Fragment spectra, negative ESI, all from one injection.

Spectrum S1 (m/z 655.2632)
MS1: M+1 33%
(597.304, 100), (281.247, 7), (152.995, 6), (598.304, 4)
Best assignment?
Ion formula probably C29H49ClO12P-. This ion alone may not settle the call. Some main peaks are unassigned, so the spectrum may be mixed. tR 242 s.

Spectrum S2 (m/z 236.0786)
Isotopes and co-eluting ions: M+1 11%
(147.037, 100), (192.052, 99) "C7H6N5O2-", (122.035, 45) "C5H4N3O-", (162.041, 43) "C6H4N5O-", (119.039, 30), (190.036, 14) "C7H4N5O2-"
(191.048, 12), (92.025, 11) "C4H2N3-", (95.021, 11), (120.018, 9), (150.030, 9) "C6H4N3O2-", (174.041, 9) "C7H4N5O-"
(41.016, 6), (46.999, 6), (68.013, 6), (93.019, 6), (148.044, 6), (42.000, 4) "CNO-"
Best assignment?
Ion formula C9H10N5O3-; adduct and structure open. Likely class: Pteridines and derivatives. This scan alone may not settle the call. (p = 0.96). tR 241 s.

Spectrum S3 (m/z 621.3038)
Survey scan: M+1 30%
(621.302, 100) "C29H50O12P- (precursor)", (315.046, 8), (305.242, 7), (152.997, 5) "C3H6O5P-", (241.010, 4) "C6H10O8P-", (441.243, 4) "C23H38O6P-"
(613.321, 4), (316.052, 2), (441.211, 1) "C22H33O9-", (619.352, 1), (78.962, 1), (306.247, 1)
(433.269, 1) "C22H42O6P-", (571.275, 1), (619.317, 1)
Identity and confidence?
Ion formula C29H50O12P-; adduct and structure open. (p = 1.00). tR 238 s.

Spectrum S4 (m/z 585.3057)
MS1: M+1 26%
(585.298, 100) "C26H50O12P- (precursor)", (192.054, 41), (236.034, 26), (152.998, 21), (245.124, 12), (269.244, 12)
(315.048, 12), (74.004, 9), (255.110, 9) "C9H19O8-", (405.241, 9) "C20H38O6P-", (192.065, 9), (158.063, 6)
(241.010, 6) "C6H10O8P-", (286.156, 6), (289.120, 6), (526.161, 6), (174.052, 3), (193.042, 3)
Annotation?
A weak lead: LPI 17:0, C26H51O12P, [M-H]-. (p = 0.58). tR 242 s.

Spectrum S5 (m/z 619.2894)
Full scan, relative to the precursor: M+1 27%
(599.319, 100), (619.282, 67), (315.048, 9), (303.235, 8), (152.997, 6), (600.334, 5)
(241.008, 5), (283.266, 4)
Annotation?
Ion formula C29H48O12P-; adduct and structure open. This scan alone may not settle the call. Some main peaks are unassigned, so the spectrum may be mixed. tR 240 s.

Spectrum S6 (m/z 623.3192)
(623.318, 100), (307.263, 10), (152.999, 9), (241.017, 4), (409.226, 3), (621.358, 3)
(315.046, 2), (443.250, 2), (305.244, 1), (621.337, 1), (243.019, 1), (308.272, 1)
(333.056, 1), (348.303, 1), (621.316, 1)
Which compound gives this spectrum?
C29H52O12P-; most likely C29H53O12P as [M-H]-. No structure assigned. tR 238 s.

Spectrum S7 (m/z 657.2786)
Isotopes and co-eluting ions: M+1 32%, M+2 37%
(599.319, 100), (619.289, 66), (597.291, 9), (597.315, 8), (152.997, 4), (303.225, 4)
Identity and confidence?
Ion formula C29H51ClO12P-; adduct and structure open. This ion alone may not settle the call. Some main peaks are unassigned, so the spectrum may be mixed. tR 240 s.

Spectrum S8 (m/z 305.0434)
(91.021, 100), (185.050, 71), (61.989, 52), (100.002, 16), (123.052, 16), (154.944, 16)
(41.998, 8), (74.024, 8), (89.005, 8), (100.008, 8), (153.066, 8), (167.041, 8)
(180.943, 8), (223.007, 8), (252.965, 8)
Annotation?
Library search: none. Formula candidates: C10H13N2O7S- 0.12. Low-mass fragments fit 100.002 C3H2NO3-, 74.024 C2H4NO2-. tR 241 s.

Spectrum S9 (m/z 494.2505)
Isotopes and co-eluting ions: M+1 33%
(152.995, 100) "C3H6O5P-", (407.218, 40) "C19H36O7P-", (78.956, 10), (180.048, 7), (192.056, 7), (408.217, 7) "C18H35NO7P-"
Best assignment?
Likely the lipid LPS 16:1 (C22H42NO9P, [M-H]-). (p = 0.88). tR 239 s.

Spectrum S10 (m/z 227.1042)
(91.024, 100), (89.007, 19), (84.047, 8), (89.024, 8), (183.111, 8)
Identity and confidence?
Ion formula probably C10H15N2O4-. This scan alone may not settle the call. Some main peaks are unassigned, so the spectrum may be mixed. tR 239 s.

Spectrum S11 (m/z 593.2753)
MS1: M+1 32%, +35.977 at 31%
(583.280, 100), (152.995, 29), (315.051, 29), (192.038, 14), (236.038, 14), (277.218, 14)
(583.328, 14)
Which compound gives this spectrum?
Ion formula probably C25H47NaO12P-. This ion alone may not settle the call. tR 243 s.

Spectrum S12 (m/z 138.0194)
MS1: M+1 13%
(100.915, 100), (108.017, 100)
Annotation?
Ion formula C6H4NO3-; adduct and structure open. This scan alone may not settle the call. Some main peaks are unassigned, so the spectrum may be mixed. tR 238 s.

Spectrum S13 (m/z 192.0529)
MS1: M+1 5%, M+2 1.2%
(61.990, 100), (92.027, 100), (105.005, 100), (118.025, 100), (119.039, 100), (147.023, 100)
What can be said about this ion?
Ion formula C7H6N5O2-; adduct and structure open. This scan alone may not settle the call. Some main peaks are unassigned, so the spectrum may be mixed. tR 241 s.

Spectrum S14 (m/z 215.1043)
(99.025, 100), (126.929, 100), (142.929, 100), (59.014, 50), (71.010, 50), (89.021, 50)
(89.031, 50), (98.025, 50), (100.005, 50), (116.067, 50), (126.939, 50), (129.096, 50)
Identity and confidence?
Ion formula C9H15N2O4-; adduct and structure open. This scan alone may not settle the call. Some main peaks are unassigned, so the spectrum may be mixed. tR 239 s.

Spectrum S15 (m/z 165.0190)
(77.040, 100) "C6H5-", (104.059, 13), (121.031, 13), (72.010, 7)
Identity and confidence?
C8H5O4-; most likely C8H6O4 as [M-H]-. No structure assigned. (p = 0.88) The spectrum may be mixed. tR 244 s.
Structure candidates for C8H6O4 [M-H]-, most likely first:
- 0.36 Terephthalic acid, O=C(O)c1ccc(C(=O)O)cc1
- 0.64 something else

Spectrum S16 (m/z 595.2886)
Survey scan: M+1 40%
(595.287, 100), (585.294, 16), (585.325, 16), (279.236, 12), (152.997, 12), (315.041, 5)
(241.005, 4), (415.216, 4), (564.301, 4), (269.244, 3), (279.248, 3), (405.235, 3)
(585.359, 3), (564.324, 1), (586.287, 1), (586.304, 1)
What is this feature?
Ion formula C27H48O12P-; adduct and structure open. tR 242 s.

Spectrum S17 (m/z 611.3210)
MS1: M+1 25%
(599.319, 100), (611.315, 72) "C28H52O12P- (precursor)", (609.291, 16), (283.268, 7), (293.245, 7), (295.262, 7) "C19H35O2-"
(152.992, 5), (241.006, 5), (315.043, 5), (419.255, 5) "C21H40O6P-", (431.259, 5) "C22H40O6P-", (600.310, 5)
What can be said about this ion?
A weak lead: LPI 19:1, C28H53O12P, [M-H]-. This scan alone may not settle the call. (p = 0.63). tR 240 s.

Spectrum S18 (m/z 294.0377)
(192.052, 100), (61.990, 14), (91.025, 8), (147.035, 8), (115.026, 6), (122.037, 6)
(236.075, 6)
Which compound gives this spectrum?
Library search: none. Formula candidates: C9H13NO8P- 0.53. tR 239 s.

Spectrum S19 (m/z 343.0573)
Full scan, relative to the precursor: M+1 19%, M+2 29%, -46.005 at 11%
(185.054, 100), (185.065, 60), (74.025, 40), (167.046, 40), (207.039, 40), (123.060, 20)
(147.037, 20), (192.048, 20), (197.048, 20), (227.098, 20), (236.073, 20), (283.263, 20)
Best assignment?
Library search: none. Formula candidates: C17H12FN2O3S- 0.11. Low-mass fragments fit 74.025 C2H4NO2-. tR 242 s.

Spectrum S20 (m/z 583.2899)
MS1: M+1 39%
(192.052, 100), (236.034, 67), (583.294, 44) "C26H48O12P- (precursor)", (245.130, 24) "C12H22O3P-", (74.009, 18), (153.000, 18)
(174.061, 18), (286.158, 18), (289.118, 18), (241.014, 12), (255.110, 12) "C9H19O8-", (290.122, 12)
(315.053, 12), (350.138, 12), (526.155, 12), (526.181, 12), (117.036, 6), (117.994, 6)
Annotation?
Ion formula C26H48O12P-; adduct and structure open. This scan alone may not settle the call. (p = 0.94). tR 243 s.

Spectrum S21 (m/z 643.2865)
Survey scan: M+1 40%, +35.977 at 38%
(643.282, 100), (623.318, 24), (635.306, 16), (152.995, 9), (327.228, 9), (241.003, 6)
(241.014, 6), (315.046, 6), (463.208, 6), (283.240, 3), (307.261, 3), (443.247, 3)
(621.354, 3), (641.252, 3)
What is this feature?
Ion formula C29H49NaO12P-; adduct and structure open. Likely class: Glycerophospholipids. This ion alone may not settle the call. (p = 0.98). tR 238 s.

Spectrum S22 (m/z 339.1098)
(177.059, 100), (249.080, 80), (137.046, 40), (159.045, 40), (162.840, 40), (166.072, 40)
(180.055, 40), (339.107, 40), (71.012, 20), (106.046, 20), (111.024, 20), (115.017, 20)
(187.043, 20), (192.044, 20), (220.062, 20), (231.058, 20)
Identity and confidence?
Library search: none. Formula candidates: C17H15N4O4- 0.39. Precursor loses C6H10O5 to 177.059, C6H12O6 to 159.045. tR 239 s.

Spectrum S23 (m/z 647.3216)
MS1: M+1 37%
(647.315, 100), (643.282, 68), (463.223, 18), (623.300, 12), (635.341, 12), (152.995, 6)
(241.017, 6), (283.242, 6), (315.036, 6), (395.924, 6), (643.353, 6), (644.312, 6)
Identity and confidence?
Ion formula probably C31H52O12P-. This scan alone may not settle the call. tR 238 s.

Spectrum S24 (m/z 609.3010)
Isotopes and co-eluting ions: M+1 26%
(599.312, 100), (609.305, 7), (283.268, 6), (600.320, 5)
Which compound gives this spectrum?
Ion formula probably C28H50O12P-. This scan alone may not settle the call. Some main peaks are unassigned, so the spectrum may be mixed. tR 240 s.

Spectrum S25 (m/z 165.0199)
(77.040, 100) "C6H5-", (121.033, 11)
What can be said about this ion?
C8H5O4-; most likely C8H6O4 as [M-H]-. No structure assigned. (p = 0.86). tR 240 s.
Structure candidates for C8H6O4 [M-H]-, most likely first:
- 0.07 Terephthalic acid, O=C(O)c1ccc(C(=O)O)cc1
- 0.06 O=CC1=CC(C(=O)O)=CC1=CO
- 0.87 something else

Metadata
Source: Homo sapiens
Mass spectrometer: ABI Sciex 6600 TripleTOF
Study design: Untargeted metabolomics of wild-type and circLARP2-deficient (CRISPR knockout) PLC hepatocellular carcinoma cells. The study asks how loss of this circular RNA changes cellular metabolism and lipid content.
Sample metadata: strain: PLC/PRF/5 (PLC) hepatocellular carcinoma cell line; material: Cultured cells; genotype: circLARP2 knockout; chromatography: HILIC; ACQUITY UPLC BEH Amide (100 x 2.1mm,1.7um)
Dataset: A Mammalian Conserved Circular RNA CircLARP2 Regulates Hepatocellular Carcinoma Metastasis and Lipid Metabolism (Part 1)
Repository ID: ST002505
